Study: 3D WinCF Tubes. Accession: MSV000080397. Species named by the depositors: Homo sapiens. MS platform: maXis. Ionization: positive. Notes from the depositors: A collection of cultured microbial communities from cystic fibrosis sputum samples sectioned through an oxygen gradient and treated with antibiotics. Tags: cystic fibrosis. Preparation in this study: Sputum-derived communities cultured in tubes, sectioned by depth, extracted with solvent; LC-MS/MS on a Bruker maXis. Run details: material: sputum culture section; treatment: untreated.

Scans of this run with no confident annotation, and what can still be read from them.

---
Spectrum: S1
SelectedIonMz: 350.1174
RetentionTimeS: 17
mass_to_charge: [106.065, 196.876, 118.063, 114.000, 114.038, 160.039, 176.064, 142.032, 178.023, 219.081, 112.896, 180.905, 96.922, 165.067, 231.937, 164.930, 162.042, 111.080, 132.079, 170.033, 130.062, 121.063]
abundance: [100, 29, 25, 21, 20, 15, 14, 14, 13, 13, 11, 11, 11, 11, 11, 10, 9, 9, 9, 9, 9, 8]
ion: ["C7H8N+", null, null, "C4H4NOS+", "C5H8NS+", "C9H6NO2+ (loss of C7H14N2O2S)", null, "C6H8NOS+", "C7H4N3O3+ (loss of C9H16OS)", null, null, null, null, null, null, null, null, "C7H11O+", "C9H10N+", null, null, null]
Interpretation: Likely Ampicillin, CC1(C)SC2C(NC(=O)C(N)c3ccccc3)C(=O)N2C1C(=O)O or a close isomer (C16H19N3O4S, [M+H]+).
Possible structures for C16H19N3O4S [M+H]+ (probability): 78% Ampicillin, CC1(C)SC2C(NC(=O)C(N)c3ccccc3)C(=O)N2C1C(=O)O; 5% CC1(C(=O)O)CSC2C(NC(=O)C(N)c3ccccc3)C(=O)N2C1; 4% CC1(C)SC(=O)C(NC(=O)C(N)c2ccccc2)=CNC1C(=O)O; 13% something else

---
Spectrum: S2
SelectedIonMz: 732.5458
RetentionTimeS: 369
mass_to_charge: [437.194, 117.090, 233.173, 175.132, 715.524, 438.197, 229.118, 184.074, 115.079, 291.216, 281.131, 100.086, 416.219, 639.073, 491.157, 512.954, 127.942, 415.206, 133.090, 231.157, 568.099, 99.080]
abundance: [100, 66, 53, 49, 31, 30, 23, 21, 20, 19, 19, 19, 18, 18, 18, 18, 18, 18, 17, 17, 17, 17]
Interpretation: Ion formula probably C36H78NO13+. Some main peaks are unassigned, so the spectrum may be mixed.

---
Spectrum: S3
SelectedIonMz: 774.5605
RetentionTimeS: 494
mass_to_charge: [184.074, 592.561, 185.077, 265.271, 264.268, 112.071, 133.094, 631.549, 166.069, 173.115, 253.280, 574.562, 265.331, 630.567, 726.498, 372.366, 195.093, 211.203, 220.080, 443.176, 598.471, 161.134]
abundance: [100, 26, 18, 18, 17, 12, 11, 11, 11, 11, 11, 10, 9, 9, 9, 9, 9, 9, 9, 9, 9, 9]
ion: [null, null, null, null, "C18H34N+", null, null, null, null, "C9H17O3+", null, null, null, null, "C40H73NO8P+ (loss of C2H8O)", null, null, "C14H27O+", "C8H14NO6+", null, null, null]
Interpretation: Ion formula probably C42H81NO9P+. A better scan would help confirm this.

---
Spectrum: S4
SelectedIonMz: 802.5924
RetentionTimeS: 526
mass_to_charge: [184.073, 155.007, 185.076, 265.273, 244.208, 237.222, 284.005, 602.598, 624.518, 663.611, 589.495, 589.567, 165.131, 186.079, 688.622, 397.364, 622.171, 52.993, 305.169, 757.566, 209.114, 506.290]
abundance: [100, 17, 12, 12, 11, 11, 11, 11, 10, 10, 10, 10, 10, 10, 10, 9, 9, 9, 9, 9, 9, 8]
ion: [null, null, null, null, null, "C16H29O+", null, null, "C37H70NO6+ (loss of C7H15O3P)", null, null, null, null, null, null, "C25H49O3+", null, null, null, "C43H82O8P+ (loss of CH3NO)", null, "C24H45NO8P+"]
Interpretation: Tentatively the lipid PC 36:2;O (C44H84NO9P, [M+H]+).

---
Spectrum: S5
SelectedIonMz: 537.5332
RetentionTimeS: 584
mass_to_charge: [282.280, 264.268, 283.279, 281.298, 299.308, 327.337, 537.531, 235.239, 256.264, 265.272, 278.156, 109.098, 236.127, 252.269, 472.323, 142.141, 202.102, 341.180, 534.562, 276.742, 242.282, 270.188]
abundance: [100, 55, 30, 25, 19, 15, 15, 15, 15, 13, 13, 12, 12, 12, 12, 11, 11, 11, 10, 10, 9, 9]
ion: ["C18H36NO+", "C18H34N+", null, null, null, "C20H43N2O+", "C34H69N2O2+ (precursor)", "C17H31+", "C16H34NO+", null, null, null, null, "C17H34N+", null, null, null, null, null, null, "C16H36N+", null]
Interpretation: Ion formula probably C34H69N2O2+. This spectrum alone may not be enough to confirm it.
Possible structures for C34H68N2O2 [M+H]+ (probability): 48% N-[2-(hexadecanoylamino)ethyl]hexadecanamide, CCCCCCCCCCCCCCCC(=O)NCCNC(=O)CCCCCCCCCCCCCCC; 52% something else

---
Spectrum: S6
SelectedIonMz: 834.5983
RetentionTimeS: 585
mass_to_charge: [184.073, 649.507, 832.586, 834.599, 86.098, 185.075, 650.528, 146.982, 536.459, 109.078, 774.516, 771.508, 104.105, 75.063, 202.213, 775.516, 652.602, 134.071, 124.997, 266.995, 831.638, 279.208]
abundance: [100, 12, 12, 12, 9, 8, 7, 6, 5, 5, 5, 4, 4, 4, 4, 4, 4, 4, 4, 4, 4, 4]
ion: [null, null, null, "C48H85NO8P+ (precursor)", null, null, null, "C4H4O4P+", null, null, null, null, null, null, null, null, "C44H78NO2+ (loss of C4H7O6P)", null, null, null, null, null]
Interpretation: Likely formula C48H84NO8P ([M+H]+, ion C48H85NO8P+).

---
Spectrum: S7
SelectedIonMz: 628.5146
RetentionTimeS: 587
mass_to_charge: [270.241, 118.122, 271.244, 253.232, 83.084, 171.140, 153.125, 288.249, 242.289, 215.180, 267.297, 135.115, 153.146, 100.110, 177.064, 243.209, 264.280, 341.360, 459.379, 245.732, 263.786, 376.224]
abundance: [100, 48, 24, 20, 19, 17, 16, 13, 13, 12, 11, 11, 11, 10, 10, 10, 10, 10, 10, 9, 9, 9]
ion: ["C16H32NO2+", "C6H16NO+", null, null, "C6H11+", null, "C10H17O+", null, null, "C16H23+", null, "C10H15+", null, null, null, "C18H27+", null, null, null, null, null, null]
Interpretation: Ion formula probably C36H70NO7+.

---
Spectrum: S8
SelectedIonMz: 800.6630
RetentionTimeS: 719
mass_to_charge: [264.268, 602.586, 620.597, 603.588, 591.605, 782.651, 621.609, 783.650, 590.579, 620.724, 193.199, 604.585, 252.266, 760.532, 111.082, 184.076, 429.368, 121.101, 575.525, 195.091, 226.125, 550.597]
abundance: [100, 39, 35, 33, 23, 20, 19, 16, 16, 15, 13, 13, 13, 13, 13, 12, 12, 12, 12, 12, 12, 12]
ion: ["C18H34N+", "C40H76NO2+ (loss of C6H14O7)", "C40H78NO3+ (loss of C6H12O6)", "C44H75+ (loss of C2H15NO9)", "C40H79O2+", "C46H88NO8+ (loss of H2O)", null, null, null, null, null, null, "C17H34N+", null, null, null, "C29H49O2+", "C9H13+", "C34H71O6+", null, null, null]
Interpretation: Probably HexCer 40:1;O3, C46H89NO9, as [M+H]+.

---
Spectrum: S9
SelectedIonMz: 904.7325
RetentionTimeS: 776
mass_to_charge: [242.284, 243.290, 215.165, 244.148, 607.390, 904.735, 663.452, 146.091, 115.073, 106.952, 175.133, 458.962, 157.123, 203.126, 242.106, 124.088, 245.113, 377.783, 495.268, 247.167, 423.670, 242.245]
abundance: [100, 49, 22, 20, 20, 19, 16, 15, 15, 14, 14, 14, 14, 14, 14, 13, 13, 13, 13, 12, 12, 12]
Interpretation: Low-mass fragments fit 157.123 C9H17O2+, 146.091 C5H12N3O2+.

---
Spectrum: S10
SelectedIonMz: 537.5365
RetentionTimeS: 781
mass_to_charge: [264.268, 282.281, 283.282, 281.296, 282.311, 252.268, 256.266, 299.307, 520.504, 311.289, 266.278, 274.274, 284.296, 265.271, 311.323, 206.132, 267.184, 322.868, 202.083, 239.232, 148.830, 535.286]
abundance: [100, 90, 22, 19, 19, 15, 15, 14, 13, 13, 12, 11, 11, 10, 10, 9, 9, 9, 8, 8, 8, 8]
ion: ["C18H34N+", null, null, "C18H37N2+", null, "C17H34N+", null, "C18H39N2O+", "C34H66NO2+ (loss of NH3)", null, null, "C16H36NO2+", "C18H38NO+", null, null, null, null, null, null, null, null, null]
Interpretation: Ion formula probably C34H69N2O2+. A better scan would help confirm this.
Possible structures for C34H68N2O2 [M+H]+ (probability): 24% N-[2-(hexadecanoylamino)ethyl]hexadecanamide, CCCCCCCCCCCCCCCC(=O)NCCNC(=O)CCCCCCCCCCCCCCC; 3% 2-hexyl-N-[2-(2-hexyldecanoylamino)ethyl]decanamide, CCCCCCCCC(CCCCCC)C(=O)NCCNC(=O)C(CCCCCC)CCCCCCCC; 73% something else

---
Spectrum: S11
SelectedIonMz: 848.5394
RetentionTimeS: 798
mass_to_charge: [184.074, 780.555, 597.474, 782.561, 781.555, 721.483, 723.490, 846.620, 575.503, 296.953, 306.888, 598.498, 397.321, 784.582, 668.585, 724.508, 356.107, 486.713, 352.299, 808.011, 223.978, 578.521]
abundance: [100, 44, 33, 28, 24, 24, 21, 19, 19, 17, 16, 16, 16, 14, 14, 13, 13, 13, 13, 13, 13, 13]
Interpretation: Ion formula probably C45H80NNaO10P+. Another ion of the same compound would help confirm this.
